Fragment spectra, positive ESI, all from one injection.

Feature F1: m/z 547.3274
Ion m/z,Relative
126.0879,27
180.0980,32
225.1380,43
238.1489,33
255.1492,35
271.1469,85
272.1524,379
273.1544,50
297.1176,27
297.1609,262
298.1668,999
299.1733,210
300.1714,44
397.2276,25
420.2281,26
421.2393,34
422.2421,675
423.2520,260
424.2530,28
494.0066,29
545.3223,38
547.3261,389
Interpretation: Tentative composition C32H43N4O4+. This scan alone may not settle the call. (p = 0.74). RT 3.8 min.
Peak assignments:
m/z 225.1380 C15H17N2+
m/z 271.1469 C21H19+
m/z 298.1668 C18H22N2O2+•
m/z 299.1733 C18H23N2O2+
m/z 422.2421 C25H32N3O3+
m/z 423.2520 C27H35O4+

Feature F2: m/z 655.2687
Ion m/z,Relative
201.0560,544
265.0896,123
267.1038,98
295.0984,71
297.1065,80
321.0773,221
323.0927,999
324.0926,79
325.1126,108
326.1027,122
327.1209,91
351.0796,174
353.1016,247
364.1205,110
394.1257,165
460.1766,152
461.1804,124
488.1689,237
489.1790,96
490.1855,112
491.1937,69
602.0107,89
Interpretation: Tentative composition C37H39N2O9+. This scan alone may not settle the call. (p = 0.57). RT 3.8 min.
Peak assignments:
m/z 297.1065 C13H17N2O6+
m/z 323.0927 C22H13NO2+•
m/z 326.1027 C18H16NO5+
m/z 327.1209 C19H19O5+
m/z 353.1016 C20H17O6+
m/z 364.1205 C24H16N2O2+•
m/z 394.1257 C22H20NO6+
m/z 460.1766 C30H24N2O3+•
m/z 461.1804 C24H29O9+
m/z 488.1689 C28H26NO7+
m/z 489.1790 C31H25N2O4+
m/z 490.1855 C28H28NO7+
m/z 491.1937 C31H27N2O4+

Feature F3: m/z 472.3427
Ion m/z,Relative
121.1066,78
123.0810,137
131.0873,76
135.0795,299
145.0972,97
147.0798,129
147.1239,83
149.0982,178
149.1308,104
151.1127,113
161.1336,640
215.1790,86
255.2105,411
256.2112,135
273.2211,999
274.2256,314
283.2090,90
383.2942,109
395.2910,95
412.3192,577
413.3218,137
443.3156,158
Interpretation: The ion is C29H46NO4+. Likely class: Steroids and steroid derivatives. This scan alone may not settle the call. (p = 0.97). RT 3.9 min.
Peak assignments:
m/z 123.0810 C8H11O+
m/z 135.0795 C9H11O+
m/z 147.0798 C10H11O+
m/z 215.1790 C16H23+
m/z 255.2105 C19H27+
m/z 273.2211 C19H29O+
m/z 383.2942 C26H39O2+ loss of C3H7NO2
m/z 412.3192 C27H42NO2+ loss of C2H4O2
m/z 443.3156 C28H43O4+ loss of CH3N

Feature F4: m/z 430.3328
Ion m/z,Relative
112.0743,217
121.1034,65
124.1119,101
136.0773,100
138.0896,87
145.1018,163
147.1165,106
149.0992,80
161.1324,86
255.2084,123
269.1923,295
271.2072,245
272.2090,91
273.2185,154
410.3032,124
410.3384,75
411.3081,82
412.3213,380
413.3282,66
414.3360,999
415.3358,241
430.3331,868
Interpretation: Precursor loses H2O to 412.3213. Candidate ion formulas, none certain: C27H44NO3+ (score 0.86, explains 39%). If C27H44NO3+: peaks explained: 412.3213 C27H42NO2+, 161.1324 C12H17+, 147.1165 C11H15+, 124.1119 C8H14N+. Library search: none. RT 3.9 min.

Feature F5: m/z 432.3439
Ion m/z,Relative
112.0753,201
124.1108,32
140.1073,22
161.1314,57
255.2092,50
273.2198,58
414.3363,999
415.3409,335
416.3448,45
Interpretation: By mass alone: 161.1314 C12H17+, 112.0753 C6H10NO+. Formula: undetermined. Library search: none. RT 4.0 min.

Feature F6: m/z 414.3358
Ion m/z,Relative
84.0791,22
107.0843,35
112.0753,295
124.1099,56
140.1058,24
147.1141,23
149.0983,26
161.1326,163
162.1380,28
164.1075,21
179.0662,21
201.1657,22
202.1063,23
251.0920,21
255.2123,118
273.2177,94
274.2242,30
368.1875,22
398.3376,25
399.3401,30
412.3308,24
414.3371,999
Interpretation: C27H44NO2+; most likely C27H43NO2 as [M+H]+. No structure assigned. This scan alone may not settle the call. (p = 0.72). RT 4.0 min.
Peak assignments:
m/z 107.0843 C8H11+
m/z 112.0753 C6H10NO+
m/z 140.1058 C8H14NO+
m/z 161.1326 C12H17+
Chance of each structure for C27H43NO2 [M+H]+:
CC(C)CCCC(C)C1CCC2C3CC(=O)C4=CC(=NO)CCC4(C)C3CCC12C 0.19
CC(CC1CCN(C)C1=O)C1CCC2C3CC=C4CC(O)CCC4(C)C3CCC12C 0.08
CC(C)CCCC(C)C1CCC2C3CC(=O)C4=CNC(=O)CCC4(C)C3CCC12C 0.07
CC(CN1CCC(=O)CC1)C1CCC2C3CC=C4CC(O)CCC4(C)C3CCC12C 0.05
something else 0.61

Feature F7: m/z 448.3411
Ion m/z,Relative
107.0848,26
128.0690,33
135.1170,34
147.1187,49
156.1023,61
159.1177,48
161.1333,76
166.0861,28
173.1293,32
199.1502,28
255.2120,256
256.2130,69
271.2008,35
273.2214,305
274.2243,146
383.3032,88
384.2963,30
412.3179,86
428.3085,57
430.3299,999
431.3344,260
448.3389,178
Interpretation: Tentative composition C27H46NO4+. Likely class: Steroids and steroid derivatives. This scan alone may not settle the call. (p = 0.86). RT 4.0 min.
Peak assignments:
m/z 156.1023 C8H14NO2+
m/z 273.2214 C19H29O+
m/z 412.3179 C27H42NO2+ loss of 2 H2O
m/z 430.3299 C27H44NO3+ loss of H2O
m/z 448.3389 precursor

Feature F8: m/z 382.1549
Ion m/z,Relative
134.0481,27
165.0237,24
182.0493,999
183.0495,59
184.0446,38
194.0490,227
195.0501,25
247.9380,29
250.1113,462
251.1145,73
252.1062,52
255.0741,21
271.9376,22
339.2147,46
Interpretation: [M+H]+ of C16H23N5O4S, probably CSc1nc(NCC=C(C)C)c2ncn(C3OC(CO)C(O)C3O)c2n1. Likely class: Purine nucleosides. (p = 0.73). RT 4.0 min.
Peak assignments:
m/z 182.0493 C6H8N5S+
m/z 194.0490 C7H8N5S+
m/z 250.1113 C11H16N5S+ (piece *n1cnc2c(NCC=C(C)C)nc(SC)nc21)
Chance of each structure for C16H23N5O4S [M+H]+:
CSc1nc(NCC=C(C)C)c2ncn(C3OC(CO)C(O)C3O)c2n1 0.73
something else 0.27

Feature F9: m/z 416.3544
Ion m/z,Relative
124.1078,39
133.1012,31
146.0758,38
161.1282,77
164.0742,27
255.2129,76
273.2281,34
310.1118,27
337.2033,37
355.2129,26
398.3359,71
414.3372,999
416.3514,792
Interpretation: The ion is C27H46NO2+. This scan alone may not settle the call. RT 4.0 min.

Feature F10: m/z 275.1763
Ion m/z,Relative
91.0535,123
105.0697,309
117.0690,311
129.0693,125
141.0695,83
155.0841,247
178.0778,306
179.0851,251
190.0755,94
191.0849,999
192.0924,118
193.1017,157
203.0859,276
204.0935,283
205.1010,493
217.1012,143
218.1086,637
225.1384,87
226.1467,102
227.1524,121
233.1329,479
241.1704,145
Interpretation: By mass alone: 141.0695 C11H9+, 129.0693 C10H9+, 117.0690 C9H9+, 105.0697 C8H9+, 91.0535 C7H7+. Formula: undetermined. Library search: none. RT 4.1 min.

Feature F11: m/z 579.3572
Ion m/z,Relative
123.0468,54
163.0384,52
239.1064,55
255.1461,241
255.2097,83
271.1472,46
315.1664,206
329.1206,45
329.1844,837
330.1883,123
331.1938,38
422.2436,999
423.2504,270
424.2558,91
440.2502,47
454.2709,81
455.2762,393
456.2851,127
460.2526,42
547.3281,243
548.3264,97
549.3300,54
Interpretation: C33H47N4O5+; most likely C33H46N4O5 as [M+H]+. No structure assigned. (p = 0.71). RT 4.1 min.
Peak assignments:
m/z 163.0384 C9H7O3+
m/z 239.1064 C16H15O2+
m/z 255.1461 C13H21NO4+•
m/z 255.2097 C19H27+
m/z 271.1472 C21H19+
m/z 315.1664 C13H23N4O5+
m/z 329.1844 C19H25N2O3+
m/z 422.2436 C25H32N3O3+
m/z 454.2709 C31H36NO2+
m/z 456.2851 C26H38N3O4+
m/z 547.3281 C32H43N4O4+ loss of CH4O

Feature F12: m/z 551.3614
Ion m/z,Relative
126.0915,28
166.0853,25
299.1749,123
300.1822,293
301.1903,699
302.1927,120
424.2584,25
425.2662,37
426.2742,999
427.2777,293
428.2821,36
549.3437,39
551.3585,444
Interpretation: Tentative composition C32H47N4O4+. (p = 0.50). RT 4.1 min.
Peak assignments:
m/z 299.1749 C18H23N2O2+
m/z 300.1822 C18H24N2O2+•
m/z 301.1903 C18H25N2O2+
m/z 426.2742 C25H36N3O3+
m/z 551.3585 precursor

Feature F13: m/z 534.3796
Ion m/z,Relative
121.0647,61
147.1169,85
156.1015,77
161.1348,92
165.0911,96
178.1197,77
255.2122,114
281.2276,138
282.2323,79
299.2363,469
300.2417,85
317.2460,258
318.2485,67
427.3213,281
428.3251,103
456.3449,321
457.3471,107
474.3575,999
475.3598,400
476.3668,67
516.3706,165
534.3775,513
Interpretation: C31H52NO6+; most likely C31H51NO6 as [M+H]+. No structure assigned. (p = 0.73). RT 4.2 min.
Peak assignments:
m/z 121.0647 C8H9O+
m/z 147.1169 C11H15+
m/z 156.1015 C8H14NO2+
m/z 165.0911 C10H13O2+
m/z 299.2363 C21H31O+
m/z 317.2460 C21H33O2+
m/z 427.3213 C28H43O3+
m/z 456.3449 C29H46NO3+ loss of C2H6O3
m/z 474.3575 C29H48NO4+ loss of C2H4O2
m/z 534.3775 precursor

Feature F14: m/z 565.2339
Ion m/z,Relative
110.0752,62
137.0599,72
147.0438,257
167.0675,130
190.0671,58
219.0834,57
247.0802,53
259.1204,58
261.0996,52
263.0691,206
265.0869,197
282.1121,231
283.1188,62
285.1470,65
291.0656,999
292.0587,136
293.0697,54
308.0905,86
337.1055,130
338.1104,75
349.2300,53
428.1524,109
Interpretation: [M+H]+ of C34H32N2O6; a weak lead is O=C(C=Cc1ccc2c(c1)C(C(=O)NCCc1ccc(O)cc1)C(c1ccc(O)cc1)O2)NCCc1ccc(O)cc1 or something close to it. (p = 0.51). RT 4.2 min.
Peak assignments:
m/z 137.0599 C8H9O2+
m/z 147.0438 C9H7O2+
m/z 263.0691 C17H11O3+
m/z 265.0869 C20H11N+•
m/z 282.1121 C17H16NO3+
m/z 285.1470 C18H21O3+
m/z 291.0656 C18H11O4+
m/z 292.0587 C17H10NO4+
m/z 308.0905 C18H14NO4+
m/z 337.1055 C20H17O5+
m/z 428.1524 C29H20N2O2+•
Chance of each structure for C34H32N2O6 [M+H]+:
O=C(C=Cc1ccc2c(c1)C(C(=O)NCCc1ccc(O)cc1)C(c1ccc(O)cc1)O2)NCCc1ccc(O)cc1 0.38
something else 0.62

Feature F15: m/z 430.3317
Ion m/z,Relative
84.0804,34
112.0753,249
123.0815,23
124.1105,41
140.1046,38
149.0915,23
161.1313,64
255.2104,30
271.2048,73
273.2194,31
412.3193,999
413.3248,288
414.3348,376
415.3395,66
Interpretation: C27H44NO3+; most likely C27H43NO3 as [M+H]+. No structure assigned. (p = 0.86). RT 4.3 min.
Peak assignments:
m/z 112.0753 C6H10NO+
m/z 161.1313 C12H17+
m/z 271.2048 C19H27O+
m/z 412.3193 C27H42NO2+ loss of H2O

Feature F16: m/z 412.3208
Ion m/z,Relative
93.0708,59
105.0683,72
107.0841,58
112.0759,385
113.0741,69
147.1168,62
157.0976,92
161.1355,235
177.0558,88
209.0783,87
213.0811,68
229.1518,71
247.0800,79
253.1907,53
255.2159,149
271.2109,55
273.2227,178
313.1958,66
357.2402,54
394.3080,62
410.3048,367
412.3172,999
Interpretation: Precursor loses H2O to 394.3080. By mass alone: 147.1168 C11H15+, 112.0759 C6H10NO+. Formula: undetermined. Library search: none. RT 4.3 min.

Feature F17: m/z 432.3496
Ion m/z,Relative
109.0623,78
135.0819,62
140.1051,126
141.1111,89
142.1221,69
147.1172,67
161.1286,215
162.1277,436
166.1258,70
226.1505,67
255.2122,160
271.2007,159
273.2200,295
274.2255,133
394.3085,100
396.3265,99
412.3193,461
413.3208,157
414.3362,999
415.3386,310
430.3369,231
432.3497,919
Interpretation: Precursor loses H2O to 414.3362. By mass alone: 162.1277 C11H16N+, 142.1221 C8H16NO+. Formula: undetermined. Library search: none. RT 4.4 min.

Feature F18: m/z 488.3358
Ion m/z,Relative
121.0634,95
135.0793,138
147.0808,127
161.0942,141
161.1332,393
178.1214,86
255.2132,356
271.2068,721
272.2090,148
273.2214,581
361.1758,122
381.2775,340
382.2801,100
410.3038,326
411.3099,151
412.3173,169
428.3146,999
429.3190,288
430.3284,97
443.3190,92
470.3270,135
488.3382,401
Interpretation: C29H46NO5+; most likely C29H45NO5 as [M+H]+. No structure assigned. Likely class: Steroids and steroid derivatives. This scan alone may not settle the call. (p = 0.88). RT 4.4 min.
Peak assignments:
m/z 135.0793 C9H11O+
m/z 147.0808 C10H11O+
m/z 178.1214 C11H16NO+
m/z 273.2214 C19H29O+
m/z 381.2775 C26H37O2+
m/z 410.3038 C27H40NO2+ loss of C2H6O3
m/z 428.3146 C27H42NO3+ loss of C2H4O2
m/z 430.3284 C27H44NO3+ loss of C2H2O2
m/z 470.3270 C29H44NO4+ loss of H2O
m/z 488.3382 precursor

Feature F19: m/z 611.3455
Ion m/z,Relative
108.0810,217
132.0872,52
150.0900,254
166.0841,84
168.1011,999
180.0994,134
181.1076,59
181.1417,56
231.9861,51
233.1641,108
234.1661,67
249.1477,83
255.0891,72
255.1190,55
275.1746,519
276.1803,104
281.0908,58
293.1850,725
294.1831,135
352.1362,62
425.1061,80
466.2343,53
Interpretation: C33H47N4O7+; most likely C33H46N4O7 as [M+H]+. No structure assigned. Likely class: Tetrapyrroles and derivatives. (p = 0.82). RT 4.5 min.
Peak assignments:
m/z 108.0810 C7H10N+
m/z 150.0900 C9H12NO+
m/z 168.1011 C9H14NO2+
m/z 181.1076 C8H13N4O+
m/z 233.1641 C14H21N2O+
m/z 249.1477 C15H21O3+
m/z 255.1190 C8H19N2O7+
m/z 275.1746 C16H23N2O2+
m/z 281.0908 C16H13N2O3+
m/z 293.1850 C16H25N2O3+

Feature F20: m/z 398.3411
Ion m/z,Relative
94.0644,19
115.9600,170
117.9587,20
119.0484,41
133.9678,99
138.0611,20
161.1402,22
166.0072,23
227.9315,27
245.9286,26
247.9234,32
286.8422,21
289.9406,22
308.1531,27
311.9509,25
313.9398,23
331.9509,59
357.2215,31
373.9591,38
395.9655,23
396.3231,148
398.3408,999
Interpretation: The ion is C27H44NO+. This scan alone may not settle the call. RT 4.5 min.

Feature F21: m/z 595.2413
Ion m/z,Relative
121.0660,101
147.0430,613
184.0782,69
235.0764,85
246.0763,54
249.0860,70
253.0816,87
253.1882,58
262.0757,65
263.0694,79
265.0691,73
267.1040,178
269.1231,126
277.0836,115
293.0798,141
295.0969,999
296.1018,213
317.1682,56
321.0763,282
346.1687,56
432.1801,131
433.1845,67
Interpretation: [M+H]+ of C35H34N2O7; a weak lead is COc1cc(C2Oc3ccc(C=CC(=O)NCCc4ccc(O)cc4)cc3C2C(=O)NCCc2ccc(O)cc2)ccc1O or something close to it. Likely class: 2-arylbenzofuran flavonoids. (p = 0.52). RT 4.6 min.
Peak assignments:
m/z 147.0430 C9H7O2+
m/z 246.0763 C13H12NO4+
m/z 249.0860 C12H13N2O4+
m/z 253.0816 C11H13N2O5+
m/z 263.0694 C17H11O3+
m/z 265.0691 C13H13O6+
m/z 267.1040 C20H13N+•
m/z 293.0798 C18H13O4+
m/z 295.0969 C18H15O4+
m/z 321.0763 C19H13O5+
m/z 432.1801 C26H26NO5+
Chance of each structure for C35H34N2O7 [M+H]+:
COc1cc(C2Oc3ccc(C=CC(=O)NCCc4ccc(O)cc4)cc3C2C(=O)NCCc2ccc(O)cc2)ccc1O 0.17
COc1cc(C=CC(=O)NCCc2ccc(O)cc2)cc2c1OC(c1ccc(O)cc1)C2C(=O)NCCc1ccc(O)cc1 (in silico) 0.07
something else 0.76

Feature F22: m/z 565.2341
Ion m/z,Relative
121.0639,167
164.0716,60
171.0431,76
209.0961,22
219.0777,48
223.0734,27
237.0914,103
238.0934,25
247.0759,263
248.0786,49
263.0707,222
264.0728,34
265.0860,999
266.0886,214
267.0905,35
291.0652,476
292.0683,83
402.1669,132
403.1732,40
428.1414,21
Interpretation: [M+H]+ of C34H32N2O6; a weak lead is O=C(C=Cc1ccc2c(c1)C(C(=O)NCCc1ccc(O)cc1)C(c1ccc(O)cc1)O2)NCCc1ccc(O)cc1 or something close to it. Likely class: 2-arylbenzofuran flavonoids. (p = 0.53). RT 4.6 min.
Peak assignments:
m/z 121.0639 C8H9O+
m/z 171.0431 C11H7O2+
m/z 237.0914 C16H13O2+
m/z 263.0707 C17H11O3+
m/z 265.0860 C17H13O3+
m/z 291.0652 C18H11O4+
m/z 402.1669 C25H24NO4+
Chance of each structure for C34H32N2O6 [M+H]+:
O=C(C=Cc1ccc2c(c1)C(C(=O)NCCc1ccc(O)cc1)C(c1ccc(O)cc1)O2)NCCc1ccc(O)cc1 0.49
something else 0.51

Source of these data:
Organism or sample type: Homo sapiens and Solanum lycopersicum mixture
MS platform: maXis
Sample metadata: serum percent: 0; material: mixture of human serum (NIST SRM 1950), human fecal extracts and tomato seedling extract; extract: 70/30 methanol/water, SPE Oasis HLB
Data set: Gradient benchmark dataset for ordination methods (q-TOF data only)
